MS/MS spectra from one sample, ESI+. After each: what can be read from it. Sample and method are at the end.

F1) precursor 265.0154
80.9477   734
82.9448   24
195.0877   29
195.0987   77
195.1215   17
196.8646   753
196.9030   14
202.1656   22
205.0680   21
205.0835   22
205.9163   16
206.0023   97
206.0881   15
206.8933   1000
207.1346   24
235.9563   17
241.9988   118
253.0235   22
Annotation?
Likely inorganic or metal-containing ion. Confidence 0.65. tR 65 s.

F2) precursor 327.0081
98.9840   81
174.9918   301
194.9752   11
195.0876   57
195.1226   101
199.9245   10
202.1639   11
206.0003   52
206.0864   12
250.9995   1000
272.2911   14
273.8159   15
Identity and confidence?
Likely formula C9H18Cl3O4P ([M+H]+, ion C9H19Cl3O4P+). Likely class: Organic phosphoric acids and derivatives. Confidence 0.72. tR 329 s.
Candidates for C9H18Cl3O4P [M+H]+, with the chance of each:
- 0.30 Tris(1-chloro-2-propyl)phosphate, CC(CCl)OP(=O)(OC(C)CCl)OC(C)CCl
- 0.03 bis(1-chloropropan-2-yl) 2-chloropropyl phosphate, CC(Cl)COP(=O)(OC(C)CCl)OC(C)CCl
- 0.67 not listed

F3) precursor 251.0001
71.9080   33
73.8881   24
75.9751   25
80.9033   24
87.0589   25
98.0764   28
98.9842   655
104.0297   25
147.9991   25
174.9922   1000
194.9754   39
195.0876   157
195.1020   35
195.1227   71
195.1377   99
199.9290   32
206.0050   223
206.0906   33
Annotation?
Tentative composition C6H14Cl2O4P+. Confidence 0.66. tR 832 s.
Candidates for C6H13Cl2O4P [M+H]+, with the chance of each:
- 0.32 Bis-(1-chloro-2-propyl) phosphate, CC(CCl)OP(=O)(O)OC(C)CCl
- 0.68 not listed

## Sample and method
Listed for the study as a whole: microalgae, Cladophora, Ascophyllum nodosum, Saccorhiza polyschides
Acquired on: LTQ Orbitrap
Extract: ethyl acetate
Strain: CCAP 849-1
Material: microalgal culture extract
Title: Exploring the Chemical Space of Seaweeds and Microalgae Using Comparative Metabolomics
